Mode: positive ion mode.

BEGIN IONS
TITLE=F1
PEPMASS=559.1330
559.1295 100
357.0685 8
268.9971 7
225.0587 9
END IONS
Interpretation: Likely siloxane background ion. This scan alone may not settle the call. tR 9.0 min.

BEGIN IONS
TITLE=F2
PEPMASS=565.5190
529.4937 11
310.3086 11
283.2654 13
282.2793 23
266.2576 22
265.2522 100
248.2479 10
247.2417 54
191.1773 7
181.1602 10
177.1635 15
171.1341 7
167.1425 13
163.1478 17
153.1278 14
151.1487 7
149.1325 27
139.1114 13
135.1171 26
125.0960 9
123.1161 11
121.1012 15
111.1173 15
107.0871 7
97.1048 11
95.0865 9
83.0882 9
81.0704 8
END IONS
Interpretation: Composition C36H69O4+; not identified further. tR 9.0 min.

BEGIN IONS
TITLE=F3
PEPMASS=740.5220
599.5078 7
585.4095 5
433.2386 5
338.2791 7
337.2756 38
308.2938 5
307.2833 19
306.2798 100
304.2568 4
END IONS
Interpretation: [M+H]+ of C41H74NO8P; a weak lead is LNAPE 18:2/N-18:2, CCCCCC=CCC=CCCCCCCCC(=O)NCCOP(=O)(O)OCC(O)COC(=O)CCCCCCCC=CCC=CCCCCC or something close to it. Likely class: Glycerophospholipids. tR 9.4 min.
Possible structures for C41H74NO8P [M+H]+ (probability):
  LNAPE 18:2/N-18:2, CCCCCC=CCC=CCCCCCCCC(=O)NCCOP(=O)(O)OCC(O)COC(=O)CCCCCCCC=CCC=CCCCCC, p=0.64
  not listed, p=0.36
Peak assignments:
  306.2798 C20H36NO+
  337.2756 C21H37O3+

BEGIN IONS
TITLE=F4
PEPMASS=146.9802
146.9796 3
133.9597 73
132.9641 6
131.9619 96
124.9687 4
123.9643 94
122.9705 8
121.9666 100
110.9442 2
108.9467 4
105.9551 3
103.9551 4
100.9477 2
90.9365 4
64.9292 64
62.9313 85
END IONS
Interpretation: Likely inorganic or metal-containing ion. tR 9.4 min.

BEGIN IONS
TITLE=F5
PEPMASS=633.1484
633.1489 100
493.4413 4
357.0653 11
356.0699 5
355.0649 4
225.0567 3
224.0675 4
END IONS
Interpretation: Likely siloxane background ion. This scan alone may not settle the call. tR 9.5 min.

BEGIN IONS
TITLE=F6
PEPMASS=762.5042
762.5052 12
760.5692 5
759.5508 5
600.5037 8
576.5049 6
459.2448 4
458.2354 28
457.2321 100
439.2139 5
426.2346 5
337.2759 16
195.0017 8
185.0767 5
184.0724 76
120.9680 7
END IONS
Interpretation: Composition C41H74NNaO8P+; not identified further. tR 9.6 min.

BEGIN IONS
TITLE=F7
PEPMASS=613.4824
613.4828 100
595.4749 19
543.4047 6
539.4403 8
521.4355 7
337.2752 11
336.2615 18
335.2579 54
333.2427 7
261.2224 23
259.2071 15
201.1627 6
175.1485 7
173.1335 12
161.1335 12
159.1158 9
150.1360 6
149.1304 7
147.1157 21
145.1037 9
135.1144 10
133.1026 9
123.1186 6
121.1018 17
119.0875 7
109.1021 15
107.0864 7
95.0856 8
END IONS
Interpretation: Composition C39H65O5+; not identified further. Likely class: Glycerolipids. tR 9.6 min.
Peak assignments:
  95.0856 C7H11+
  107.0864 C8H11+
  109.1021 C8H13+
  121.1018 C9H13+
  161.1335 C12H17+
  173.1335 C13H17+
  175.1485 C13H19+
  259.2071 C18H27O+
  261.2224 C18H29O+
  333.2427 C21H33O3+
  337.2752 C21H37O3+
  521.4355 C36H57O2+ (C3H8O3 lost)
  543.4047 C34H55O5+ (C5H10 lost)
  595.4749 C39H63O4+ (H2O lost)
  613.4828 precursor

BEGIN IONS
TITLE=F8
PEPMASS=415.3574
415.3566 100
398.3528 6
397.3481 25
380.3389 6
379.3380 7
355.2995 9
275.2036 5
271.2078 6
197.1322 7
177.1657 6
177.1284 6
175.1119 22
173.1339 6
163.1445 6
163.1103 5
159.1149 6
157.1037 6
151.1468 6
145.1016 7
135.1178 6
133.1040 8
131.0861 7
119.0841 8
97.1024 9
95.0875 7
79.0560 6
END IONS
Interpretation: Likely formula C28H46O2 ([M+H]+, ion C28H47O2+). Likely class: Steroids and steroid derivatives. tR 9.7 min.
Possible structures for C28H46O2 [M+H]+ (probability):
  CC1=C(C=CC2=CCCC3(C)C2CCC3C(C)CCC(C)C(C)C)CC(O)CC1O, p=0.08
  CC(C)C(C)C=CC(C)C1CCC2C3CC=C4CC(O)CCC4(CO)C3CCC12C, p=0.04
  not listed, p=0.88
Peak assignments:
  97.1024 C7H13+
  131.0861 C10H11+
  135.1178 C10H15+
  145.1016 C11H13+
  173.1339 C13H17+
  175.1119 C12H15O+
  177.1284 C12H17O+
  197.1322 C15H17+
  355.2995 C25H39O+ (C3H8O lost)
  379.3380 C28H43+ (2 H2O lost)
  397.3481 C28H45O+ (H2O lost)
  415.3566 precursor

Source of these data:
Source given for the study: food metagenome
Instrument: maXis
Sample metadata: extract: ethanol; material: food and beverage; method: C18 RP-UHPLC, Bruker maXis Impact Q-TOF, positive mode LC-MS/MS
Title: Global Foodomics dataset 3500
Tags: food
Repository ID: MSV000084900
